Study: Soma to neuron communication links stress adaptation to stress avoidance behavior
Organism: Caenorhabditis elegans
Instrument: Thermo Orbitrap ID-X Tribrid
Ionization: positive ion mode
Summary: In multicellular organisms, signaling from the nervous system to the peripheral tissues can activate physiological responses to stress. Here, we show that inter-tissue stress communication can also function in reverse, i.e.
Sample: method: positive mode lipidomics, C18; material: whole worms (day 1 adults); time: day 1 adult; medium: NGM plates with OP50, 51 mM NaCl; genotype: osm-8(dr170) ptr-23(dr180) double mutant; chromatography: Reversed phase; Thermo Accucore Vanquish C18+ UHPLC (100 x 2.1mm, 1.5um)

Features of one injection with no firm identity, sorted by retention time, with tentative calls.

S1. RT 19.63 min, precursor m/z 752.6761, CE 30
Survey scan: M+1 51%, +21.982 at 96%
88.1120[999];
89.1155[234];
95.0851[223] C7H11+;
182.1682[162];
184.0743[249];
238.0720[170];
559.7700[161]
Assignment: Ion formula probably C46H90NO6+.

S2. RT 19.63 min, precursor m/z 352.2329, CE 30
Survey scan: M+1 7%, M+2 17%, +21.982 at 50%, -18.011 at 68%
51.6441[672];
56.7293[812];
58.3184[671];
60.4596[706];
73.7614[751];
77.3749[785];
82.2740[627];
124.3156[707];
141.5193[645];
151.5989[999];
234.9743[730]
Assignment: Ion formula probably C16H34NO7+. Another ion of the same compound would help confirm this. Much of the strong signal is not assigned to this ion.

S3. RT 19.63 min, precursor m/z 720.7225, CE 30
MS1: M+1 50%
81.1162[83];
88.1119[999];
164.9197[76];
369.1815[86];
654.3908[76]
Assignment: By mass alone: 88.1119 C5H14N+. Candidate ion formulas, none certain: C47H94NO3+, score 0.37.

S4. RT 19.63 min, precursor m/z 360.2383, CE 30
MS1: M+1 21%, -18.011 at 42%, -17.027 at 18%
88.1122[999] C5H14N+;
102.1270[292] C6H16N+;
123.9966[254];
227.8913[260];
333.8867[252]
Assignment: Ion formula probably C18H34NO6+. A better scan would help confirm this.

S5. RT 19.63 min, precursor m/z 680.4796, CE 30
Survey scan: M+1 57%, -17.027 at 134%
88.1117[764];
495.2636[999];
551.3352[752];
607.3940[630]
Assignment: Ion formula probably C42H67NO4P+.

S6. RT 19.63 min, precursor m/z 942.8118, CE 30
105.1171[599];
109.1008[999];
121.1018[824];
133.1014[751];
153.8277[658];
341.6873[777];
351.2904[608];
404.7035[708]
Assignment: Ion formula probably C59H108NO7+. The spectrum may be mixed.

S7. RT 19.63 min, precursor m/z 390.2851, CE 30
57.0700[73] C4H9+;
71.0854[124] C5H11+;
88.1117[108] C5H14N+;
149.0231[999] C8H5O3+;
167.0344[125] C8H7O4+;
283.1559[26]
Assignment: Ion formula probably C20H40NO6+. Another ion of the same compound would help confirm this. The spectrum may be mixed.

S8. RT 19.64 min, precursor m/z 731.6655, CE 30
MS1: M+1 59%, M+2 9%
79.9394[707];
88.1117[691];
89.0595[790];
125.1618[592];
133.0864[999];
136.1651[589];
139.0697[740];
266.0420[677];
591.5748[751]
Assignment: Ion formula probably C46H87N2O4+. Another ion of the same compound would help confirm this.

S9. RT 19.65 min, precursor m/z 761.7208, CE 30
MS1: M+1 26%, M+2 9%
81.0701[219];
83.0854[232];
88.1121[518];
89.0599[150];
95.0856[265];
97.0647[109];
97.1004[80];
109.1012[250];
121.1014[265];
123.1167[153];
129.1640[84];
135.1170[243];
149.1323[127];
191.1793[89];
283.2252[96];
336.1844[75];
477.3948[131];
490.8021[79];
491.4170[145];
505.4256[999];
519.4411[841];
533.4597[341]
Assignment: By mass alone: 149.1323 C11H17+, 135.1170 C10H15+, 129.1640 C9H21+, 123.1167 C9H15+, 121.1014 C9H13+, 109.1012 C8H13+, 97.0647 C6H9O+, 95.0856 C7H11+, 89.0599 C4H9O2+, 88.1121 C5H14N+, 83.0854 C6H11+, 81.0701 C6H9+. Often a marker: 89.0599 (polyethylene glycol unit); isomers are possible.

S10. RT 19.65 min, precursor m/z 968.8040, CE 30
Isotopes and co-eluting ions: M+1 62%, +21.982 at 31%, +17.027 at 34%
107.0852[23];
135.1175[26];
282.2392[37];
282.2466[22];
282.2791[999] C18H36NO+;
282.3193[32];
283.2834[43];
307.2989[33]
Assignment: Ion formula probably C57H111NO8P+.
Ranked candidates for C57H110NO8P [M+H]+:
  CCCCCCCCC=CCCCCCCCC(=O)OC(COC=CCCCCCCCCCCCCCCCC)COP(=O)(O)OCCNC(=O)CCCCCCCCCCCCCCC: 0.25
  CCCCCC=CCC=CCCCCCCCCCC(=O)OC(COCCCCCCCCCCCCCCCC)COP(=O)(O)OCCNC(=O)CCCCCCCCCCCCCCC: 0.04
  CCCCC=CCCCCCCCC(=O)OC(COCCCCCCCCCCCCC=CCCCCCCCC)COP(=O)(O)OCCNC(=O)CCCCCCCCCCCCCCC: 0.03
  none of these: 0.68

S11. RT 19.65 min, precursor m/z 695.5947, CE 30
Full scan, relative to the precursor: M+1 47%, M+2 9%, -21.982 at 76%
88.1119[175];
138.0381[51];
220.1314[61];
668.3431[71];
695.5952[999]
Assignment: Ion formula probably C44H80NaO4+. Another ion of the same compound would help confirm this.

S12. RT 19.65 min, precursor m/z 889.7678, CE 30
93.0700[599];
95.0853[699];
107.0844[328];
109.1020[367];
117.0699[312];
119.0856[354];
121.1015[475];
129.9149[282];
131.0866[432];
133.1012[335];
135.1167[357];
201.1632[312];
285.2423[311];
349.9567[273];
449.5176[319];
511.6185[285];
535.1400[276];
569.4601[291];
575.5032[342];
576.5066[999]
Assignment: Ion formula probably C55H102NO7+. The selected precursor is its M+1 isotope peak. The spectrum may be mixed.

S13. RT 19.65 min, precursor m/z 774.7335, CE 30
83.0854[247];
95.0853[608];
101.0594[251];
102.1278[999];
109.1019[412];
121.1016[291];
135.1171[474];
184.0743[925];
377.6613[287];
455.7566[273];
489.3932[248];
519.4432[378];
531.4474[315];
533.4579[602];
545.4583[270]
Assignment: By mass alone: 135.1171 C10H15+, 102.1278 C6H16N+, 101.0594 C5H9O2+, 95.0853 C7H11+, 83.0854 C6H11+. The spectrum may be mixed.

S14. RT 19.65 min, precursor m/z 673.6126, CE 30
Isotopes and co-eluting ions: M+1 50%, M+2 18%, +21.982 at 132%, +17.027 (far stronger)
71.0855[382] C5H11+;
81.0697[639] C6H9+;
83.0852[816] C6H11+;
85.0645[234] C5H9O+;
85.1010[460] C6H13+;
88.1119[417];
89.0593[391];
95.0854[881] C7H11+;
97.1008[883] C7H13+;
109.1012[801] C8H13+;
111.1167[611] C8H15+;
121.1011[532] C9H13+;
123.1169[329] C9H15+;
133.0863[413];
135.1171[316] C10H15+;
149.1320[294] C11H17+;
161.1343[291];
195.1375[293] C12H19O2+;
236.2978[260];
243.2111[747] C18H27+;
261.2218[999] C18H29O+;
265.0226[228];
279.2319[885] C18H31O2+;
295.8835[233]
Assignment: Ion formula probably C44H81O4+.

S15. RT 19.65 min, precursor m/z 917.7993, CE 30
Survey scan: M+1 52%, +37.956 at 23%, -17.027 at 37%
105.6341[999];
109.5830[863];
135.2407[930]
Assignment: Ion formula probably C57H106NO7+. The selected precursor is its M+1 isotope peak.

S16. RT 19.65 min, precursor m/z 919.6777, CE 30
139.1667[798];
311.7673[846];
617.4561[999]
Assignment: The ion is C59H92NaO6+. Another ion of the same compound would help confirm this. The spectrum may be mixed.
